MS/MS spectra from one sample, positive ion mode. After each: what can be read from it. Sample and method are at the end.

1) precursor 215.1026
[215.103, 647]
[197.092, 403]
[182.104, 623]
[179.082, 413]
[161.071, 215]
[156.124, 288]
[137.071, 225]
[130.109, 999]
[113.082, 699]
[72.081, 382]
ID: Ion C9H15N2O4+, likely [M+H]+ of C9H14N2O4; structure open. It comes off at 0.3 min.

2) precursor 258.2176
[258.217, 999] (C13H28N3O2+ (precursor))
[242.150, 73]
[241.191, 86] (C13H25N2O2+ (loss of NH3))
[159.198, 61]
[128.107, 612] (C7H14NO+ (loss of C6H14N2O))
[127.050, 107] (C5H7N2O2+ (loss of C8H21N))
[114.091, 91] (C6H12NO+ (loss of C7H16N2O))
[100.076, 598] (C5H10NO+ (loss of C8H18N2O))
[92.128, 63]
[86.096, 94] (C5H12N+ (loss of C8H16N2O2))
ID: Ion C13H28N3O2+, likely [M+H]+ of C13H27N3O2; structure open. Estimated probability 0.82. It comes off at 0.5 min.
Candidates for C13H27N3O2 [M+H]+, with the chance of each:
  CCCC(=O)NCCCCNCCCNC(C)=O (in silico) 12%
  CCCC(=O)NCCCNCCCCNC(C)=O (in silico) 7%
  not listed 81%

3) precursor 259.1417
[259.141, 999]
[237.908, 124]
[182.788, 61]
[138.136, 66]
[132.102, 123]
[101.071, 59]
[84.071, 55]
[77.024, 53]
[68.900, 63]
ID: Ion formula C13H20N2NaO2+; adduct and structure open. Another ion of the same compound would help confirm this. It comes off at 0.6 min.

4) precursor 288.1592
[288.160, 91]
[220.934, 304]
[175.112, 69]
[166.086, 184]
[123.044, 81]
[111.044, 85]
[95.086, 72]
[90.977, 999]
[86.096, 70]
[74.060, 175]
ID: Small ions: 123.044 C7H7O2+, 111.044 C6H7O2+, 95.086 C7H11+, 86.096 C5H12N+, 74.060 C3H8NO+. No formula scored well. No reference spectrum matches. It comes off at 2.7 min.

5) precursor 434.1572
[434.157, 184] (C19H29ClNO8+ (precursor))
[404.211, 54]
[186.068, 97] (C9H13ClNO+)
[170.054, 171]
[169.061, 114]
[168.057, 999] (C9H11ClN+)
[141.019, 62] (C6H5O4+)
[131.947, 60]
[113.023, 77] (C5H5O3+)
[85.028, 105] (C4H5O2+)
ID: Best ion formula, uncertain: C19H29ClNO8+. Estimated probability 0.70. It comes off at 2.7 min.

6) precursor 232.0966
[208.955, 119]
[195.813, 43]
[187.095, 182]
[186.091, 999] (C12H12NO+ (loss of CH2O2))
[164.930, 51]
[97.065, 66] (C6H9O+ (loss of C7H5NO2))
[87.918, 42]
[84.959, 39]
[63.916, 35]
[63.084, 34]
ID: Best ion formula, uncertain: C13H14NO3+. Another ion of the same compound would help confirm this. Estimated probability 0.88. It comes off at 2.8 min.

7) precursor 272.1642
[272.164, 647] (C17H22NO2+ (precursor))
[213.091, 69] (C14H13O2+ (piece *C(Oc1ccccc1OC)c1ccccc1))
[163.075, 96] (C10H11O2+ (loss of C7H11N))
[150.124, 107]
[149.120, 999] (C10H15N+•)
[148.112, 710] (C10H14N+ (piece *C(CCNC)c1ccccc1))
[137.060, 128] (C8H9O2+ (loss of C9H13N))
[118.078, 472] (C9H10+•)
[117.070, 360] (C9H9+ (loss of C8H13NO2))
[71.073, 196]
ID: [M+H]+ of C17H21NO2, probably Nisoxetine, CNCCC(Oc1ccccc1OC)c1ccccc1. Estimated probability 0.84. It comes off at 2.9 min.
Candidates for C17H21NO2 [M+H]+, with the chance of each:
  Nisoxetine, CNCCC(Oc1ccccc1OC)c1ccccc1 84%
  4-Hydroxyatomoxetine, CNCCC(Oc1ccc(O)cc1C)c1ccccc1 14%
  not listed 2%

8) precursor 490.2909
[446.236, 172]
[445.233, 611] (C24H33N2O6+ (loss of C2H7N))
[268.173, 127]
[267.170, 821] (C14H23N2O3+)
[251.147, 137]
[250.144, 999] (C14H20NO3+)
[137.060, 298] (C8H9O2+)
[133.086, 257]
[89.060, 430]
[72.081, 489] (C4H10N+)
ID: Best ion formula, uncertain: C26H40N3O6+. Estimated probability 0.55. It comes off at 3.1 min.

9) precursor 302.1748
[228.050, 63]
[181.105, 45]
[180.102, 999] (C10H14NO2+ (loss of C8H10O))
[155.070, 201] (C8H11O3+ (loss of C10H13N))
[138.092, 49] (C8H12NO+ (loss of C10H12O2))
[124.076, 116] (C7H10NO+ (loss of C11H14O2))
[123.044, 49] (C7H7O2+ (loss of C11H17NO))
[109.065, 44] (C7H9O+ (loss of C11H15NO2))
[90.977, 82]
[81.070, 57] (C6H9+)
ID: Ion C18H24NO3+, likely [M+H]+ of C18H23NO3; structure open. Estimated probability 0.70. It comes off at 3.2 min.

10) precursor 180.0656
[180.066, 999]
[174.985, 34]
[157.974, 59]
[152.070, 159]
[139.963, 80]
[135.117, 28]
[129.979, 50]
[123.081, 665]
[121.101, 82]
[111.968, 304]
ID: Losses from the precursor: CO to 152.070. Small ions: 152.070 C8H10NO2+. No formula scored well. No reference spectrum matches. It comes off at 3.8 min.

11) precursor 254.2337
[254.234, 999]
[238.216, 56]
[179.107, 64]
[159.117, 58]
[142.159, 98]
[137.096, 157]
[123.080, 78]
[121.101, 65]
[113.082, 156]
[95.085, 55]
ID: Ion formula C13H28N5+; adduct and structure open. This scan alone may not settle the call. It comes off at 3.8 min.

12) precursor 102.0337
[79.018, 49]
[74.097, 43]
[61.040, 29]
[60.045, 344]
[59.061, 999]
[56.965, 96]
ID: No formula scored well. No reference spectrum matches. It comes off at 6.3 min.

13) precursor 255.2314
[137.096, 761] (C9H13O+ (loss of C7H18O))
[135.117, 759] (C10H15+ (loss of C6H16O2))
[121.101, 620] (C9H13+ (loss of C7H18O2))
[120.987, 721]
[97.101, 566] (C7H13+ (loss of C9H18O2))
[97.065, 707] (C6H9O+ (loss of C10H22O))
[83.086, 776] (C6H11+ (loss of C10H20O2))
[81.070, 578] (C6H9+ (loss of C10H22O2))
[69.070, 999] (C5H9+ (loss of C11H22O2))
[57.070, 710] (C4H9+ (loss of C12H22O2))
ID: Ion C16H31O2+, likely [M+H]+ of C16H30O2; structure open. Estimated probability 0.82. It comes off at 6.6 min.

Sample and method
Organism: Homo sapiens
MS platform: Q Exactive
Preparation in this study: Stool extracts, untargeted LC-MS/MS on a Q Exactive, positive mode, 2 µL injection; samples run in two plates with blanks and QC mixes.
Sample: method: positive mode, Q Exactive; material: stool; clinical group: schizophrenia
Title: Schizophrenia and aging study
Keywords: Metabolomics, Stool, LC/MS
